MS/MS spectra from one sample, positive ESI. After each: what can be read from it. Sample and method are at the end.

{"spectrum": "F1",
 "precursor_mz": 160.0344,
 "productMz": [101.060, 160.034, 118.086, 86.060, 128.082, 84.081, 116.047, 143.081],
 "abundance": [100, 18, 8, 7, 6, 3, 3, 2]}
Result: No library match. No formula scored well. RT 0.3 min.

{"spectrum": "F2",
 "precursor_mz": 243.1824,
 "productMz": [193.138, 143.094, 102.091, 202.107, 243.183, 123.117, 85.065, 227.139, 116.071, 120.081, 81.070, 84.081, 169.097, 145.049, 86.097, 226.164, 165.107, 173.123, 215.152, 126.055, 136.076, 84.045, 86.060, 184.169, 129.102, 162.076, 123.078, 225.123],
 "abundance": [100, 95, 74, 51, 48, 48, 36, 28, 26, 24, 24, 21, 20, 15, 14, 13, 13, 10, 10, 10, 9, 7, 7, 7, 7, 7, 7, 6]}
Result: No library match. No formula scored well. By mass alone: 126.055 C6H8NO2+, 123.117 C9H15+, 120.081 C8H10N+, 116.071 C5H10NO2+, 86.097 C5H12N+, 84.081 C5H10N+, 84.045 C4H6NO+, 81.070 C6H9+. Possible markers: 120.081 (phenylalanine immonium), 84.081 (lysine or pipecolate immonium). RT 0.6 min.

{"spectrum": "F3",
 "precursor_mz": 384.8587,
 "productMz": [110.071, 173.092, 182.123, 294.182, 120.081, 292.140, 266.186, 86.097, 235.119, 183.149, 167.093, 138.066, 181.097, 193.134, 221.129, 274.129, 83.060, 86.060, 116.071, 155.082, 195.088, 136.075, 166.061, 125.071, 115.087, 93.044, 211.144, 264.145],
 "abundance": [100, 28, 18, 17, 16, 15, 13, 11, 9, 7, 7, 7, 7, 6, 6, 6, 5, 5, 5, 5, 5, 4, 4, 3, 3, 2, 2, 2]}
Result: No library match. No formula scored well. By mass alone: 138.066 C6H8N3O+, 120.081 C8H10N+, 86.097 C5H12N+, 86.060 C4H8NO+, 83.060 C4H7N2+. Possible markers: 120.081 (phenylalanine immonium). RT 1.6 min.

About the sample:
Organism or sample type: Homo sapiens
Mass spectrometer: Q Exactive
Run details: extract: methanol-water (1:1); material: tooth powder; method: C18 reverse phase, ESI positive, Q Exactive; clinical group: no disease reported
Study: phase2 1000 teeth
Tags: Teeth, Stains
